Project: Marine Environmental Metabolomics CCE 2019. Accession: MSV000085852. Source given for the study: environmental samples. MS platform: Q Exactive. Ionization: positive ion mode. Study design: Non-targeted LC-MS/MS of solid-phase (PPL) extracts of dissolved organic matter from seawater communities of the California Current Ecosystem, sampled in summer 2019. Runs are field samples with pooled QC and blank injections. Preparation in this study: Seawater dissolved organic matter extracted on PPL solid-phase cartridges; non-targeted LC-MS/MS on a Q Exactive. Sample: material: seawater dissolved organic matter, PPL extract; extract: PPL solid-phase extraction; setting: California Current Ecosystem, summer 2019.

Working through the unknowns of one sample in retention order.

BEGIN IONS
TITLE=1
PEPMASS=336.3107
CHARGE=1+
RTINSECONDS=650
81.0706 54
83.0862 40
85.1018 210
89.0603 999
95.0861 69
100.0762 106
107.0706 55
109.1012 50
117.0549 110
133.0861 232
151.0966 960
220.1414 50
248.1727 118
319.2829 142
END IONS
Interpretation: [M+NH4]+ of C18H38O4; a weak lead is Triethylene Glycol Monododecyl Ether, CCCCCCCCCCCCOCCOCCOCCO or something close to it. Likely class: Organooxygen compounds.
Chance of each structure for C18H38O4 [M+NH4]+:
- Triethylene Glycol Monododecyl Ether, CCCCCCCCCCCCOCCOCCOCCO (0.70)
- 2-[2-[2-(10-methylundecoxy)ethoxy]ethoxy]ethanol, CC(C)CCCCCCCCCOCCOCCOCCO (0.06)
- 2-[2-[2-(3-methylundecoxy)ethoxy]ethoxy]ethanol, CCCCCCCCC(C)CCOCCOCCOCCO (0.05)
- 2-[2-[2-(9-methylundecoxy)ethoxy]ethoxy]ethanol, CCC(C)CCCCCCCCOCCOCCOCCO (0.04)
- 2-[2-[2-(5-methylundecoxy)ethoxy]ethoxy]ethanol, CCCCCCC(C)CCCCOCCOCCOCCO (0.03)
- not listed (0.12)
Peak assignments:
- 151.0966: C6H15O4+ loss of C12H27N
- 117.0549: C5H9O3+
- 109.1012: C8H13+
- 107.0706: C4H11O3+
- 95.0861: C7H11+
- 85.1018: C6H13+
- 83.0862: C6H11+
- 81.0706: C6H9+

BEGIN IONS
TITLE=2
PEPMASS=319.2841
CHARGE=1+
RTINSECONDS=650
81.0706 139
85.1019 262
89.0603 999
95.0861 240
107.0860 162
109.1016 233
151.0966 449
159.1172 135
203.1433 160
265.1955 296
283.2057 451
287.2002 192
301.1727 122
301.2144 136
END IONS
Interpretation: Best ion formula, uncertain: C18H39O4+.
Peak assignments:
- 151.0966: C6H15O4+ loss of C12H24
- 109.1016: C8H13+
- 107.0860: C8H11+
- 95.0861: C7H11+
- 85.1019: C6H13+
- 81.0706: C6H9+

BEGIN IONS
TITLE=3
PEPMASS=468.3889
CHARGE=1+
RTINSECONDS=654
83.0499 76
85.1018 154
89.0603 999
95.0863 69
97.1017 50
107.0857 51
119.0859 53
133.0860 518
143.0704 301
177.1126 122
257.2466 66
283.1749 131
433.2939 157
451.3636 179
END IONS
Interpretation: Ion C24H54NO7+, likely [M+NH4]+ of C24H50O7; structure open. Likely class: Organooxygen compounds.
Chance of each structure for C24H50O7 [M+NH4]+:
- Hexaethylene glycol monododecyl ether, CCCCCCCCCCCCOCCOCCOCCOCCOCCOCCO (0.38)
- CCCCCCCCCCC(C)OCCOCCOCCOCCOCCOCCO (in silico) (0.05)
- not listed (0.57)
Peak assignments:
- 451.3636: C24H51O7+ loss of NH3
- 143.0704: C7H11O3+
- 119.0859: C9H11+
- 107.0857: C8H11+
- 97.1017: C7H13+
- 95.0863: C7H11+
- 85.1018: C6H13+
- 83.0499: C5H7O+

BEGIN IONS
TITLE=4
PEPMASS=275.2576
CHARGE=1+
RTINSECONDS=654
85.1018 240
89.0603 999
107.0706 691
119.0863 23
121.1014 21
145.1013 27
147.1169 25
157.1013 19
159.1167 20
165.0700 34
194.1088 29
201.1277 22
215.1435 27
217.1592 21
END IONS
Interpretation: Likely 2-(2-dodecoxyethoxy)ethanol, CCCCCCCCCCCCOCCOCCO or a close isomer (C16H34O3, [M+H]+). Likely class: Organooxygen compounds.
Chance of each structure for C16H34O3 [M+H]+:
- 2-(2-dodecoxyethoxy)ethanol, CCCCCCCCCCCCOCCOCCO (0.74)
- not listed (0.26)
Peak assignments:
- 107.0706: C4H11O3+ loss of C12H24
- 85.1018: C6H13+ loss of C10H22O3

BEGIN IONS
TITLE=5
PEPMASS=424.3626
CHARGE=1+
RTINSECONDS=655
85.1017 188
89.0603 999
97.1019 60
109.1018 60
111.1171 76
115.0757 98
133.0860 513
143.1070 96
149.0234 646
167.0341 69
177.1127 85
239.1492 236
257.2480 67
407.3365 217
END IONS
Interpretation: [M+NH4]+ of C22H46O6; a weak lead is Laureth-5, CCCCCCCCCCCCOCCOCCOCCOCCOCCO or something close to it. Likely class: Organooxygen compounds.
Chance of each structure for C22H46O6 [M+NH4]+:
- Laureth-5, CCCCCCCCCCCCOCCOCCOCCOCCOCCO (0.67)
- not listed (0.33)
Peak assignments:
- 239.1492: C10H23O6+ loss of C12H27N
- 143.1070: C8H15O2+
- 115.0757: C6H11O2+
- 111.1171: C8H15+
- 109.1018: C8H13+
- 97.1019: C7H13+
- 85.1017: C6H13+

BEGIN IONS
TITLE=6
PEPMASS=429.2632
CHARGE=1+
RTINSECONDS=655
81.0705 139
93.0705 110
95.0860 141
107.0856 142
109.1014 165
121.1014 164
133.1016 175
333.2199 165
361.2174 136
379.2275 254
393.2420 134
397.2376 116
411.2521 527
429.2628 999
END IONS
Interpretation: The ion is C26H37O5+.
Peak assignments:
- 429.2628: C26H37O5+ precursor
- 397.2376: C25H33O4+ loss of CH4O
- 379.2275: C25H31O3+ loss of CH6O2
- 361.2174: C25H29O2+ loss of CH8O3
- 133.1016: C10H13+
- 121.1014: C9H13+
- 109.1014: C8H13+
- 107.0856: C8H11+
- 95.0860: C7H11+
- 93.0705: C7H9+
- 81.0705: C6H9+

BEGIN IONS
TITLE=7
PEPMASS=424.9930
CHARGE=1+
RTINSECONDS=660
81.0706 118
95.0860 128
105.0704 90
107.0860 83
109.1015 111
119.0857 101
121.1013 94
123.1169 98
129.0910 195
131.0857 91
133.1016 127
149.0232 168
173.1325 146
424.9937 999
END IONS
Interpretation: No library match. No confident formula. Small ions: 173.1325 C13H17+, 133.1016 C10H13+, 131.0857 C10H11+, 129.0910 C7H13O2+, 123.1169 C9H15+, 121.1013 C9H13+, 119.0857 C9H11+, 109.1015 C8H13+, 107.0860 C8H11+, 105.0704 C8H9+, 95.0860 C7H11+.

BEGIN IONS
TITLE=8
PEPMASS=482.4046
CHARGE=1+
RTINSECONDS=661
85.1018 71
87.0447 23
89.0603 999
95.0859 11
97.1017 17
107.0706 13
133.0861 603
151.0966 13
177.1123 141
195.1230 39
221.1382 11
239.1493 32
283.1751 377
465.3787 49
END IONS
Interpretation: Ion C25H56NO7+, likely [M+NH4]+ of C25H52O7; structure open. Likely class: Organooxygen compounds.
Chance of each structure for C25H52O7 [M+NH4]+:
- CCCCCCCCCCCCCOCCOCCOCCOCCOCCOCCO (0.27)
- CCCCCCCCCCCC(C)OCCOCCOCCOCCOCCOCCO (in silico) (0.08)
- not listed (0.65)
Peak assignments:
- 465.3787: C25H53O7+ loss of NH3
- 283.1751: C12H27O7+ loss of C13H29N
- 85.1018: C6H13+
